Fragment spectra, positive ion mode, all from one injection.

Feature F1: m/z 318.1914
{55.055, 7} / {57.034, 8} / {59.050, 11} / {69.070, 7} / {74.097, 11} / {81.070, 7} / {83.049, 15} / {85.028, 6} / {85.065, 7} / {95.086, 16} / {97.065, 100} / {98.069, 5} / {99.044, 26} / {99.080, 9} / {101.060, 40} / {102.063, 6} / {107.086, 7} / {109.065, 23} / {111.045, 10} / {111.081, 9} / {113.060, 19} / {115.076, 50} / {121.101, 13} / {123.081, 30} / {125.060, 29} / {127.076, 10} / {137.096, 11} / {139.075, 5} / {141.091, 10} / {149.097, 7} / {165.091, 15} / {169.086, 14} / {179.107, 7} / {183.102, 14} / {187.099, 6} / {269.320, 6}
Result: Ion C15H28NO6+, likely [M+NH4]+ of C15H24O6; structure open. Confidence 0.86. tR 3.0 min.
Candidates for C15H24O6 [M+NH4]+, with the chance of each: CC=COC1C(C2COC(C)(C)O2)OC2OC(C)(C)OC21 (0.11); not listed (0.89)
Peak assignments: 183.102 = C10H15O3+ (C5H13NO3 lost); 169.086 = C9H13O3+ (C6H15NO3 lost); 165.091 = C10H13O2+ (C5H15NO4 lost); 149.097 = C10H13O+ (C5H15NO5 lost); 141.091 = C8H13O2+ (C7H15NO4 lost); 139.075 = C8H11O2+ (C7H17NO4 lost); 137.096 = C9H13O+ (C6H15NO5 lost); 127.076 = C7H11O2+ (C8H17NO4 lost); 125.060 = C7H9O2+ (C8H19NO4 lost); 121.101 = C9H13+ (C6H15NO6 lost); 115.076 = C6H11O2+; 113.060 = C6H9O2+; 111.081 = C7H11O+; 111.045 = C6H7O2+; 109.065 = C7H9O+; 107.086 = C8H11+; 101.060 = C5H9O2+; 99.080 = C6H11O+; 99.044 = C5H7O2+; 97.065 = C6H9O+; 95.086 = C7H11+; 85.065 = C5H9O+; 85.028 = C4H5O2+; 83.049 = C5H7O+; 81.070 = C6H9+; 69.070 = C5H9+; 59.050 = C3H7O+; 57.034 = C3H5O+; 55.055 = C4H7+

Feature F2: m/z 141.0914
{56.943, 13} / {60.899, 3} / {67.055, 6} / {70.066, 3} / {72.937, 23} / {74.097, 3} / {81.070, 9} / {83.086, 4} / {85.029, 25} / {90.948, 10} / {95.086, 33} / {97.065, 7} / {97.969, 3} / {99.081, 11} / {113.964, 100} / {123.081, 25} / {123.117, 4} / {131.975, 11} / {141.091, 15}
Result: Ion C8H13O2+, likely [M+H]+ of C8H12O2; structure open. Much of the strong signal is not assigned to this ion. tR 3.1 min.

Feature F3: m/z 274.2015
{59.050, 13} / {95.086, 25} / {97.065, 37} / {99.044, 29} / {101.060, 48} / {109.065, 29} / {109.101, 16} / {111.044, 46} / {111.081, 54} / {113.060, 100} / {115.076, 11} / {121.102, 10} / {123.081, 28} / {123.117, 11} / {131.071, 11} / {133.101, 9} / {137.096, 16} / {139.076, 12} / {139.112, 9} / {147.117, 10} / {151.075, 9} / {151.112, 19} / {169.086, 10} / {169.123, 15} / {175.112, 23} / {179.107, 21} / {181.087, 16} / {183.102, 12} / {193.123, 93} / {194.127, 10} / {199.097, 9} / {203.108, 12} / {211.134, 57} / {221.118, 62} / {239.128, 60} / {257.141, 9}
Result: Ion formula probably C14H28NO4+. Confidence 0.66. tR 3.1 min.
Peak assignments: 211.134 = C12H19O3+ (C2H9NO lost); 193.123 = C12H17O2+ (C2H11NO2 lost); 179.107 = C11H15O2+ (C3H13NO2 lost); 175.112 = C12H15O+ (C2H13NO3 lost); 169.123 = C10H17O2+ (C4H11NO2 lost); 147.117 = C11H15+ (C3H13NO4 lost); 139.112 = C9H15O+ (C5H13NO3 lost); 139.076 = C8H11O2+ (C6H17NO2 lost); 137.096 = C9H13O+ (C5H15NO3 lost); 133.101 = C10H13+ (C4H15NO4 lost); 131.071 = C6H11O3+ (C8H17NO lost); 123.117 = C9H15+ (C5H13NO4 lost); 121.102 = C9H13+ (C5H15NO4 lost); 115.076 = C6H11O2+ (C8H17NO2 lost); 113.060 = C6H9O2+ (C8H19NO2 lost); 111.081 = C7H11O+ (C7H17NO3 lost); 111.044 = C6H7O2+ (C8H21NO2 lost); 109.101 = C8H13+ (C6H15NO4 lost); 109.065 = C7H9O+ (C7H19NO3 lost); 101.060 = C5H9O2+ (C9H19NO2 lost); 99.044 = C5H7O2+ (C9H21NO2 lost); 97.065 = C6H9O+ (C8H19NO3 lost); 95.086 = C7H11+ (C7H17NO4 lost); 59.050 = C3H7O+

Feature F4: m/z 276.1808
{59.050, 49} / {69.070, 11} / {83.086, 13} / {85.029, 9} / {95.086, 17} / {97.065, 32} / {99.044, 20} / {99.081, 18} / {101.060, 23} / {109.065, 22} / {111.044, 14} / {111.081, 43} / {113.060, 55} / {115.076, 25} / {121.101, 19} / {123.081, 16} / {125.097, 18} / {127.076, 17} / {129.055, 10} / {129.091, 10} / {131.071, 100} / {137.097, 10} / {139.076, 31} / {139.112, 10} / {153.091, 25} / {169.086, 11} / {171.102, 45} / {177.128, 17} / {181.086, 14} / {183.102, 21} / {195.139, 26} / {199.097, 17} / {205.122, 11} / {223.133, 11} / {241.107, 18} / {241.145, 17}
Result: Ion C13H26NO5+, likely [M+NH4]+ of C13H22O5; structure open. Confidence 0.87. tR 3.1 min.
Peak assignments: 241.145 = C13H21O4+ (H2O + NH3 lost); 223.133 = C13H19O3+ (2 H2O + NH3 lost); 205.122 = C13H17O2+ (H9NO3 lost); 199.097 = C10H15O4+ (C3H11NO lost); 195.139 = C12H19O2+ (CH7NO3 lost); 183.102 = C10H15O3+ (C3H11NO2 lost); 181.086 = C10H13O3+ (C3H13NO2 lost); 177.128 = C12H17O+ (CH9NO4 lost); 171.102 = C9H15O3+ (C4H11NO2 lost); 139.112 = C9H15O+ (C4H11NO4 lost); 139.076 = C8H11O2+ (C5H15NO3 lost); 137.097 = C9H13O+ (C4H13NO4 lost); 131.071 = C6H11O3+ (C7H15NO2 lost); 129.091 = C7H13O2+ (C6H13NO3 lost); 129.055 = C6H9O3+ (C7H17NO2 lost); 127.076 = C7H11O2+ (C6H15NO3 lost); 125.097 = C8H13O+ (C5H13NO4 lost); 121.101 = C9H13+ (C4H13NO5 lost); 115.076 = C6H11O2+ (C7H15NO3 lost); 113.060 = C6H9O2+ (C7H17NO3 lost); 111.081 = C7H11O+ (C6H15NO4 lost); 111.044 = C6H7O2+ (C7H19NO3 lost); 109.065 = C7H9O+ (C6H17NO4 lost); 101.060 = C5H9O2+ (C8H17NO3 lost); 99.081 = C6H11O+ (C7H15NO4 lost); 99.044 = C5H7O2+ (C8H19NO3 lost); 97.065 = C6H9O+ (C7H17NO4 lost); 95.086 = C7H11+ (C6H15NO5 lost); 85.029 = C4H5O2+ (C9H21NO3 lost); 83.086 = C6H11+ (C7H15NO5 lost); 69.070 = C5H9+; 59.050 = C3H7O+

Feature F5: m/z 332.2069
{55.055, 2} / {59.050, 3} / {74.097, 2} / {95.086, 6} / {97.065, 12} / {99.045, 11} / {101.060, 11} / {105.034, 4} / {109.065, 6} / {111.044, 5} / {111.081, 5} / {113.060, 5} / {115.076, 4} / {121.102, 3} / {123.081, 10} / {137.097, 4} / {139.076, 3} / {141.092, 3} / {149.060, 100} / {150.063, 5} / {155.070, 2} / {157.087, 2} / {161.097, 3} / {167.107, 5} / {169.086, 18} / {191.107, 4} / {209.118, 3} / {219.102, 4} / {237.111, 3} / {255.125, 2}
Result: Ion C16H30NO6+, likely [M+NH4]+ of C16H26O6; structure open. A better scan would help confirm this. Confidence 0.82. tR 3.2 min.
Peak assignments: 169.086 = C9H13O3+ (C7H17NO3 lost); 167.107 = C10H15O2+ (C6H15NO4 lost); 149.060 = C9H9O2+ (C7H21NO4 lost); 137.097 = C9H13O+ (C7H17NO5 lost); 113.060 = C6H9O2+; 111.081 = C7H11O+; 111.044 = C6H7O2+; 109.065 = C7H9O+; 105.034 = C7H5O+; 101.060 = C5H9O2+; 99.045 = C5H7O2+; 97.065 = C6H9O+; 95.086 = C7H11+

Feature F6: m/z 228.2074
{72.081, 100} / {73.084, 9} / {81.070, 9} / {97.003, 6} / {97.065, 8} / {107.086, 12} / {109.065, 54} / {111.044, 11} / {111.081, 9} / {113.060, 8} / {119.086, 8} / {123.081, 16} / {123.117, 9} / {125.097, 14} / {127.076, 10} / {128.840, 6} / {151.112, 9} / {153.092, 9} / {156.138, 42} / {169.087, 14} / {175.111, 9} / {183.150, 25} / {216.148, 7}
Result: Ion formula probably C12H26N3O+. A better scan would help confirm this. Confidence 0.90. tR 3.2 min.
Peak assignments: 183.150 = C10H19N2O+ (C2H7N lost); 156.138 = C9H18NO+ (C3H8N2 lost); 125.097 = C8H13O+ (C4H13N3 lost); 123.117 = C9H15+ (C3H11N3O lost); 119.086 = C9H11+ (C3H15N3O lost); 111.081 = C7H11O+ (C5H15N3 lost); 109.065 = C7H9O+ (C5H17N3 lost); 107.086 = C8H11+ (C4H15N3O lost); 97.065 = C6H9O+ (C6H17N3 lost); 81.070 = C6H9+ (C6H17N3O lost); 72.081 = C4H10N+ (C8H16N2O lost)

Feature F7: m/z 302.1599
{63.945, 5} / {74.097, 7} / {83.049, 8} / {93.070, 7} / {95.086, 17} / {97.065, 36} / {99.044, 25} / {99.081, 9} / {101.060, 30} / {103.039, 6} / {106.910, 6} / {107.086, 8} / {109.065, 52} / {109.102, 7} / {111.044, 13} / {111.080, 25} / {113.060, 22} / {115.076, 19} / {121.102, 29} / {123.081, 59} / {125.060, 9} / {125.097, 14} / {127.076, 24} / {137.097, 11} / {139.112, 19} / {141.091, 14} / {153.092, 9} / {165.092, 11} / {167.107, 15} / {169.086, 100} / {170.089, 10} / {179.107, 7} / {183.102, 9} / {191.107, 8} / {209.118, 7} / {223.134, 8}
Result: Ion C14H24NO6+, likely [M+NH4]+ of C14H20O6; structure open. Confidence 0.83. tR 3.2 min.
Peak assignments: 223.134 = C13H19O3+ (CH5NO3 lost); 209.118 = C12H17O3+ (C2H7NO3 lost); 191.107 = C12H15O2+ (C2H9NO4 lost); 183.102 = C10H15O3+ (C4H9NO3 lost); 179.107 = C11H15O2+ (C3H9NO4 lost); 169.086 = C9H13O3+ (C5H11NO3 lost); 167.107 = C10H15O2+ (C4H9NO4 lost); 165.092 = C10H13O2+ (C4H11NO4 lost); 153.092 = C9H13O2+ (C5H11NO4 lost); 141.091 = C8H13O2+ (C6H11NO4 lost); 139.112 = C9H15O+ (C5H9NO5 lost); 137.097 = C9H13O+ (C5H11NO5 lost); 127.076 = C7H11O2+ (C7H13NO4 lost); 125.097 = C8H13O+ (C6H11NO5 lost); 125.060 = C7H9O2+ (C7H15NO4 lost); 121.102 = C9H13+ (C5H11NO6 lost); 115.076 = C6H11O2+ (C8H13NO4 lost); 113.060 = C6H9O2+ (C8H15NO4 lost); 111.080 = C7H11O+ (C7H13NO5 lost); 111.044 = C6H7O2+ (C8H17NO4 lost); 109.102 = C8H13+ (C6H11NO6 lost); 109.065 = C7H9O+ (C7H15NO5 lost); 107.086 = C8H11+ (C6H13NO6 lost); 103.039 = C4H7O3+ (C10H17NO3 lost); 101.060 = C5H9O2+; 99.081 = C6H11O+; 99.044 = C5H7O2+; 97.065 = C6H9O+; 95.086 = C7H11+; 93.070 = C7H9+; 83.049 = C5H7O+

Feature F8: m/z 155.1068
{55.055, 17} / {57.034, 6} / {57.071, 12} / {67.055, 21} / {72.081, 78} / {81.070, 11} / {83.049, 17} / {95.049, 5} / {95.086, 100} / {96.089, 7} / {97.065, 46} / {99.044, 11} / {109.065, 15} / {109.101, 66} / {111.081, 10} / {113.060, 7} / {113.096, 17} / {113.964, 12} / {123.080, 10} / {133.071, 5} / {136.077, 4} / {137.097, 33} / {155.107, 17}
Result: Ion C9H15O2+, likely [M+H]+ of C9H14O2; structure open. Confidence 0.86. tR 3.3 min.
Peak assignments: 155.107 = C9H15O2+ precursor; 137.097 = C9H13O+ (H2O lost); 113.096 = C7H13O+ (C2H2O lost); 113.060 = C6H9O2+ (C3H6 lost); 111.081 = C7H11O+ (C2H4O lost); 109.101 = C8H13+ (CH2O2 lost); 109.065 = C7H9O+ (C2H6O lost); 99.044 = C5H7O2+ (C4H8 lost); 97.065 = C6H9O+ (C3H6O lost); 95.086 = C7H11+ (C2H4O2 lost); 95.049 = C6H7O+ (C3H8O lost); 83.049 = C5H7O+ (C4H8O lost); 81.070 = C6H9+ (C3H6O2 lost); 67.055 = C5H7+ (C4H8O2 lost); 57.071 = C4H9+ (C5H6O2 lost); 57.034 = C3H5O+ (C6H10O lost); 55.055 = C4H7+ (C5H8O2 lost)

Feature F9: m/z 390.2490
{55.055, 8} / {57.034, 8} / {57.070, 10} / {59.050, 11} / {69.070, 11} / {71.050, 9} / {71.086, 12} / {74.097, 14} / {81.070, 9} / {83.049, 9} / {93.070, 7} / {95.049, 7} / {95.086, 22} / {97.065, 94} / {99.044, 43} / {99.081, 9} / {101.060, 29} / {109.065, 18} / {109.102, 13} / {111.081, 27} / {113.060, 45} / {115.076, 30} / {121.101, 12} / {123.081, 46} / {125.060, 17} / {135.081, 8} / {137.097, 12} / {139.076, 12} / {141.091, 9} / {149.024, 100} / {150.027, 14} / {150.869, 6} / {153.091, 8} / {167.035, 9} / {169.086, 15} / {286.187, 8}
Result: Ion formula probably C19H36NO7+. A better scan would help confirm this. Confidence 0.79. tR 3.4 min.
Peak assignments: 169.086 = C9H13O3+; 167.035 = C8H7O4+; 153.091 = C9H13O2+; 149.024 = C8H5O3+; 141.091 = C8H13O2+; 139.076 = C8H11O2+; 137.097 = C9H13O+; 135.081 = C9H11O+; 125.060 = C7H9O2+; 121.101 = C9H13+; 115.076 = C6H11O2+; 113.060 = C6H9O2+; 111.081 = C7H11O+; 109.102 = C8H13+; 109.065 = C7H9O+; 101.060 = C5H9O2+; 99.081 = C6H11O+; 99.044 = C5H7O2+; 97.065 = C6H9O+; 95.086 = C7H11+; 95.049 = C6H7O+; 93.070 = C7H9+; 83.049 = C5H7O+; 81.070 = C6H9+; 71.086 = C5H11+; 71.050 = C4H7O+; 69.070 = C5H9+; 59.050 = C3H7O+; 57.070 = C4H9+; 57.034 = C3H5O+; 55.055 = C4H7+

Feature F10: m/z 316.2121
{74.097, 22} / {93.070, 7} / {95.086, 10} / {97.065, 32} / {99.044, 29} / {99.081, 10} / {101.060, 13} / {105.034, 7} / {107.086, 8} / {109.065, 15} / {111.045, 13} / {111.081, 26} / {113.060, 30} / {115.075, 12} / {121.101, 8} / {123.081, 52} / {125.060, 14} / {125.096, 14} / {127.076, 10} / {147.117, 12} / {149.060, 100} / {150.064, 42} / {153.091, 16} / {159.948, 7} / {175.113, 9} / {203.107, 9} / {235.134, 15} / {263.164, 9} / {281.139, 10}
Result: Ion formula probably C16H30NO5+. Confidence 0.82. tR 3.5 min.
Peak assignments: 263.164 = C16H23O3+ (2 H2O + NH3 lost); 235.134 = C14H19O3+ (C2H11NO2 lost); 203.107 = C13H15O2+ (C3H15NO3 lost); 153.091 = C9H13O2+ (C7H17NO3 lost); 149.060 = C9H9O2+ (C7H21NO3 lost); 147.117 = C11H15+ (C5H15NO5 lost); 127.076 = C7H11O2+ (C9H19NO3 lost); 125.096 = C8H13O+ (C8H17NO4 lost); 125.060 = C7H9O2+ (C9H21NO3 lost); 121.101 = C9H13+ (C7H17NO5 lost); 115.075 = C6H11O2+; 113.060 = C6H9O2+; 111.081 = C7H11O+; 111.045 = C6H7O2+; 109.065 = C7H9O+; 107.086 = C8H11+; 105.034 = C7H5O+; 101.060 = C5H9O2+; 99.081 = C6H11O+; 99.044 = C5H7O2+; 97.065 = C6H9O+; 95.086 = C7H11+; 93.070 = C7H9+

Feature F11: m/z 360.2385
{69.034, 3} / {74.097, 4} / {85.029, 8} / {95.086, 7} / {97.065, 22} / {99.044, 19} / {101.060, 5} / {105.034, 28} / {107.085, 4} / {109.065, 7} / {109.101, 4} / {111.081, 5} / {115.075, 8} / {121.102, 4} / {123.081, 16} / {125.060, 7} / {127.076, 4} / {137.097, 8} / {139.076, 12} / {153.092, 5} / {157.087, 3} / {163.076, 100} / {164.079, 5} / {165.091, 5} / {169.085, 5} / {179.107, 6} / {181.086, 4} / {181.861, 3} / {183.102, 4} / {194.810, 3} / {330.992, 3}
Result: Formula candidates: C18H34NO6+ (score 0.85, explains 93%). If C18H34NO6+: fragment formulas: 179.107 C11H15O2+, 169.085 C9H13O3+, 165.091 C10H13O2+, 163.076 C10H11O2+, 153.092 C9H13O2+, 139.076 C8H11O2+, 137.097 C9H13O+, 125.060 C7H9O2+, 115.075 C6H11O2+, 111.081 C7H11O+, 109.101 C8H13+, 109.065 C7H9O+, 105.034 C7H5O+, 101.060 C5H9O2+, 99.044 C5H7O2+, 97.065 C6H9O+, 95.086 C7H11+, 85.029 C4H5O2+. tR 3.5 min.

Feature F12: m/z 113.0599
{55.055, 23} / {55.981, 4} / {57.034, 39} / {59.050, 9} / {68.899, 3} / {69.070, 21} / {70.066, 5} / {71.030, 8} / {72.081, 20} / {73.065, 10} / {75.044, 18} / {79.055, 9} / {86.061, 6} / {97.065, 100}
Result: The ion is C6H9O2+. tR 3.5 min.

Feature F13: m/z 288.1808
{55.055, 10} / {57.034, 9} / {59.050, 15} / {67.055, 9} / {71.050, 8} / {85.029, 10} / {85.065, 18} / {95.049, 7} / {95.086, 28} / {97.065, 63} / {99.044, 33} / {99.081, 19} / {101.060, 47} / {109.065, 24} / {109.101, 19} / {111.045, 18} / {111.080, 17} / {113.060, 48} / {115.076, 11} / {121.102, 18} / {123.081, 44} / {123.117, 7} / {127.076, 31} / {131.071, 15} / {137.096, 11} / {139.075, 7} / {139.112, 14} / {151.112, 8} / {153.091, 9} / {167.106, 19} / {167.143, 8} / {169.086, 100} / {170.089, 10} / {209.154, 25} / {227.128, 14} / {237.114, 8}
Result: Ion C14H26NO5+, likely [M+NH4]+ of C14H22O5; structure open. Confidence 0.75. tR 3.6 min.
Peak assignments: 227.128 = C12H19O4+ (C2H7NO lost); 209.154 = C13H21O2+ (CH5NO3 lost); 169.086 = C9H13O3+ (C5H13NO2 lost); 167.143 = C11H19O+ (C3H7NO4 lost); 167.106 = C10H15O2+ (C4H11NO3 lost); 153.091 = C9H13O2+ (C5H13NO3 lost); 151.112 = C10H15O+ (C4H11NO4 lost); 139.112 = C9H15O+ (C5H11NO4 lost); 139.075 = C8H11O2+ (C6H15NO3 lost); 137.096 = C9H13O+ (C5H13NO4 lost); 131.071 = C6H11O3+ (C8H15NO2 lost); 127.076 = C7H11O2+ (C7H15NO3 lost); 123.117 = C9H15+ (C5H11NO5 lost); 121.102 = C9H13+ (C5H13NO5 lost); 115.076 = C6H11O2+ (C8H15NO3 lost); 113.060 = C6H9O2+ (C8H17NO3 lost); 111.080 = C7H11O+ (C7H15NO4 lost); 111.045 = C6H7O2+ (C8H19NO3 lost); 109.101 = C8H13+ (C6H13NO5 lost); 109.065 = C7H9O+ (C7H17NO4 lost); 101.060 = C5H9O2+ (C9H17NO3 lost); 99.081 = C6H11O+ (C8H15NO4 lost); 99.044 = C5H7O2+ (C9H19NO3 lost); 97.065 = C6H9O+ (C8H17NO4 lost); 95.086 = C7H11+ (C7H15NO5 lost); 95.049 = C6H7O+ (C8H19NO4 lost); 85.065 = C5H9O+; 85.029 = C4H5O2+; 71.050 = C4H7O+; 67.055 = C5H7+; 59.050 = C3H7O+; 57.034 = C3H5O+; 55.055 = C4H7+

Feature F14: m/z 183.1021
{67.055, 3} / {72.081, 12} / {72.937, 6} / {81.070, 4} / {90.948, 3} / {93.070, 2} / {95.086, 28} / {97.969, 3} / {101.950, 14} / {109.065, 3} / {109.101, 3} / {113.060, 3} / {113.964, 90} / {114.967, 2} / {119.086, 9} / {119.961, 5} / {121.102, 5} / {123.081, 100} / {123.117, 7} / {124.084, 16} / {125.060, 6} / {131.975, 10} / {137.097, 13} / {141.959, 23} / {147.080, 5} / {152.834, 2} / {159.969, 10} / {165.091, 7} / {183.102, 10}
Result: Ion C10H15O3+, likely [M+H]+ of C10H14O3; structure open. Much of the strong signal is not assigned to this ion. tR 3.6 min.

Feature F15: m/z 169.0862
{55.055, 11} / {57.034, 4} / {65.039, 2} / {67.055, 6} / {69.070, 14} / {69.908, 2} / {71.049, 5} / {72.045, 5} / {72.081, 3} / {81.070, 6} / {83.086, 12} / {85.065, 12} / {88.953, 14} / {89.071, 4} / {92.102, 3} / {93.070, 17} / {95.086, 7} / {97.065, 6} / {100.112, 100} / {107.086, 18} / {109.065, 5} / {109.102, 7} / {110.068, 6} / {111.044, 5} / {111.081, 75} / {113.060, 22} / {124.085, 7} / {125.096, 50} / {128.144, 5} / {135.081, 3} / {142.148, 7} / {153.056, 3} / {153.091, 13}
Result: The ion is C9H13O3+. Confidence 1.00. tR 3.7 min.
Peak assignments: 125.096 = C8H13O+ (CO2 lost); 113.060 = C6H9O2+ (C3H4O lost); 111.081 = C7H11O+ (C2H2O2 lost); 111.044 = C6H7O2+ (C3H6O lost); 109.065 = C7H9O+ (C2H4O2 lost); 107.086 = C8H11+ (CH2O3 lost); 97.065 = C6H9O+ (C3H4O2 lost); 95.086 = C7H11+ (C2H2O3 lost); 93.070 = C7H9+ (C2H4O3 lost); 85.065 = C5H9O+ (C4H4O2 lost); 83.086 = C6H11+ (C3H2O3 lost); 81.070 = C6H9+ (C3H4O3 lost); 71.049 = C4H7O+ (C5H6O2 lost); 69.070 = C5H9+ (C4H4O3 lost); 67.055 = C5H7+ (C4H6O3 lost); 57.034 = C3H5O+ (C6H8O2 lost); 55.055 = C4H7+ (C5H6O3 lost)

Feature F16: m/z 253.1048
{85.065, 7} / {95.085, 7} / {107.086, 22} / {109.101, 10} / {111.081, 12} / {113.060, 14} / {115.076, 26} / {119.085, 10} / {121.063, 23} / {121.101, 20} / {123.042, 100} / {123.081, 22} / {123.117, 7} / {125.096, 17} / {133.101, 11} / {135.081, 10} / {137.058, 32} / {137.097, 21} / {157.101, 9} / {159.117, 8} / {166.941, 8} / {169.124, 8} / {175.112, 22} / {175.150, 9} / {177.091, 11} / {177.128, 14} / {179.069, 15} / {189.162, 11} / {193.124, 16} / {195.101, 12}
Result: Ion C11H18NaO5+, likely [M+Na]+ of C11H18O5; structure open. Confidence 0.78. tR 3.7 min.
Peak assignments: 179.069 = C8H12NaO3+ (C3H6O2 lost); 177.091 = C11H13O2+ (H5NaO3 lost); 137.097 = C9H13O+ (C2H5NaO4 lost); 137.058 = C6H10NaO2+ (C5H8O3 lost); 135.081 = C9H11O+ (C2H7NaO4 lost); 133.101 = C10H13+ (CH5NaO5 lost); 125.096 = C8H13O+ (C3H5NaO4 lost); 123.117 = C9H15+ (C2H3NaO5 lost); 123.042 = C5H8NaO2+ (C6H10O3 lost); 121.101 = C9H13+ (C2H5NaO5 lost); 121.063 = C6H10NaO+ (C5H8O4 lost); 119.085 = C9H11+ (C2H7NaO5 lost); 115.076 = C6H11O2+ (C5H7NaO3 lost); 113.060 = C6H9O2+ (C5H9NaO3 lost); 111.081 = C7H11O+ (C4H7NaO4 lost); 109.101 = C8H13+ (C3H5NaO5 lost); 107.086 = C8H11+ (C3H7NaO5 lost); 95.085 = C7H11+ (C4H7NaO5 lost); 85.065 = C5H9O+ (C6H9NaO4 lost)

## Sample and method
Instrument: Q Exactive
Sample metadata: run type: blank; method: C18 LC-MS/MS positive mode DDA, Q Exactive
Title: phase 3 300 human teeth samples
